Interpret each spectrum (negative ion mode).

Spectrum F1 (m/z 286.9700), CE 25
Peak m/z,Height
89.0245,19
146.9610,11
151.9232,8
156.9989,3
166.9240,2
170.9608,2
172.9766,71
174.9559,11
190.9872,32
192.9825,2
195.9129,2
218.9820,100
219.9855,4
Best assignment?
Reads as inorganic or metal-containing ion. Estimated probability 0.80.

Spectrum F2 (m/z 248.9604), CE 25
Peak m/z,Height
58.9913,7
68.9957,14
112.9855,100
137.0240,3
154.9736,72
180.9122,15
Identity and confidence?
Reads as inorganic or metal-containing ion. Estimated probability 0.80.

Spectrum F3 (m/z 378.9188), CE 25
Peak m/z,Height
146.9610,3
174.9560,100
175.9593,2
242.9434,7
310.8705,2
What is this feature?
Reads as inorganic or metal-containing ion. Estimated probability 0.80.

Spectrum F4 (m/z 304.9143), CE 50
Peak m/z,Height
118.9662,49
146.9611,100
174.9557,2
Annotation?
Reads as inorganic or metal-containing ion. Estimated probability 0.80.

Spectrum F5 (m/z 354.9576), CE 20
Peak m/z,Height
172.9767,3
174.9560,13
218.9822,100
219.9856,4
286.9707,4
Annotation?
Reads as inorganic or metal-containing ion. Estimated probability 0.80.

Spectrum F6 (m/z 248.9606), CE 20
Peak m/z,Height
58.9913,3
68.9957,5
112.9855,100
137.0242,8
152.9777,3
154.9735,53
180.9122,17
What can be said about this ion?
Reads as inorganic or metal-containing ion. Estimated probability 0.80.

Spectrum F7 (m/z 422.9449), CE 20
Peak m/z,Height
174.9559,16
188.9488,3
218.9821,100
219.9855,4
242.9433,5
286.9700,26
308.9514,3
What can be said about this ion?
Reads as inorganic or metal-containing ion. Estimated probability 0.80.

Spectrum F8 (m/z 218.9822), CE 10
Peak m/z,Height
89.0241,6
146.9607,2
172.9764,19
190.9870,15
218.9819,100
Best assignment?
Reads as inorganic or metal-containing ion. Estimated probability 0.80.

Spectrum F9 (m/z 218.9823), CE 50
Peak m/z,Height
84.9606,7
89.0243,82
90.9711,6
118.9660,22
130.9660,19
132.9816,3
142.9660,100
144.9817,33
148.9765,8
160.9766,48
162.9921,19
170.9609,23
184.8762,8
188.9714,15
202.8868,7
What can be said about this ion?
Reads as inorganic or metal-containing ion. This scan alone may not settle the call. Estimated probability 0.78.

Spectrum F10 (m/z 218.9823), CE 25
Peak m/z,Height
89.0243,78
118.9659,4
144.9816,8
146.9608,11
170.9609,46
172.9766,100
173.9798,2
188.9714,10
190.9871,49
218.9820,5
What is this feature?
Reads as inorganic or metal-containing ion. Estimated probability 0.80.

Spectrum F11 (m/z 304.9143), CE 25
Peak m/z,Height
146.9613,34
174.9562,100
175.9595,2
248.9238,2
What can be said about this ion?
Reads as inorganic or metal-containing ion. This scan alone may not settle the call. Estimated probability 0.78.

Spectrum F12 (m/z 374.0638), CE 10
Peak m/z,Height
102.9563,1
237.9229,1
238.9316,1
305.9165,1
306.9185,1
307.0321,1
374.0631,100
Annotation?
Reads as inorganic or metal-containing ion. Estimated probability 0.65.

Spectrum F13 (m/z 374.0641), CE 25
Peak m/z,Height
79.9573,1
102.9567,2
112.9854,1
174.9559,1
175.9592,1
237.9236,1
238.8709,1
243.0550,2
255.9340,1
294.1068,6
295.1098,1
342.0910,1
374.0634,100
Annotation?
Reads as inorganic or metal-containing ion. Estimated probability 0.80.

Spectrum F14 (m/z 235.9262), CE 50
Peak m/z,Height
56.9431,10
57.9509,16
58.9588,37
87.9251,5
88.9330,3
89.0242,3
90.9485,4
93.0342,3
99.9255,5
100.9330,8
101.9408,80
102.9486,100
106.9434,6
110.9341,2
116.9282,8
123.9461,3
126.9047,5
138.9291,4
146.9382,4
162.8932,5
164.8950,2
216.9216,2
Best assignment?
Reads as inorganic or metal-containing ion. Estimated probability 0.80.

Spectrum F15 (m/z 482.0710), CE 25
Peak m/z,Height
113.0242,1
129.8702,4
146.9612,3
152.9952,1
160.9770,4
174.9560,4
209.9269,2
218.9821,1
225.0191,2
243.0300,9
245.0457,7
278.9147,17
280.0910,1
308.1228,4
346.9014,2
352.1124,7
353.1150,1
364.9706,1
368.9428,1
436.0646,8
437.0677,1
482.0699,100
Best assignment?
Reads as inorganic or metal-containing ion. Estimated probability 0.80.

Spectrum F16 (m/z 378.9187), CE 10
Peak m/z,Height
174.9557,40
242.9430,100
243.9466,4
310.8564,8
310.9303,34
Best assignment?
Reads as inorganic or metal-containing ion. Estimated probability 0.80.

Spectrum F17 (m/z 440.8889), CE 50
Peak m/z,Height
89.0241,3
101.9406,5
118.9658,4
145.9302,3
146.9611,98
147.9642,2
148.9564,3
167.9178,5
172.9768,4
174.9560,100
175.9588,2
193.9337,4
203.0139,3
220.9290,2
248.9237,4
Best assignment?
Reads as inorganic or metal-containing ion. Estimated probability 0.80.

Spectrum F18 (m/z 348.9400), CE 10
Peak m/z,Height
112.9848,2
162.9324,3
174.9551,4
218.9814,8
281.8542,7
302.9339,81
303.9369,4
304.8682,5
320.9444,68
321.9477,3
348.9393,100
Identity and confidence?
Reads as inorganic or metal-containing ion. Estimated probability 0.80.

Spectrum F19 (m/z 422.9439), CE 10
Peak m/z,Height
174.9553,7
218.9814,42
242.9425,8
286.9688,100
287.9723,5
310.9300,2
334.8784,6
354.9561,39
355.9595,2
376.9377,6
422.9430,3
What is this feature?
Reads as inorganic or metal-containing ion. Estimated probability 0.80.

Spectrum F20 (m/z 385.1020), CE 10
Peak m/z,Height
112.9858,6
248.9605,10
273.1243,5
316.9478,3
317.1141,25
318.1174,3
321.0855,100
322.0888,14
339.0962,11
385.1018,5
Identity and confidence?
Mass differences fit CH2O2 to 339.0962, CH2O2 + H2O to 321.0855.

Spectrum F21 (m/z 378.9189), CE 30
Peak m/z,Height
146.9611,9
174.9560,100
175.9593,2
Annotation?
Reads as inorganic or metal-containing ion. Estimated probability 0.80.

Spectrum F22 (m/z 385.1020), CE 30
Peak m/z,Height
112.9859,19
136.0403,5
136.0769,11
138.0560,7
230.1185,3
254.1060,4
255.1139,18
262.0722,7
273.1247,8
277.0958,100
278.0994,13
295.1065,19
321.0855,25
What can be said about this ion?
Mass differences fit CH2O2 + H2O to 321.0855. Small ions: 138.0560 C7H8NO2-, 136.0769 C8H10NO-.

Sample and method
Study organism: Homo sapiens
Title: Recurrent unidentified spectra of human plasma (consensus spectra)
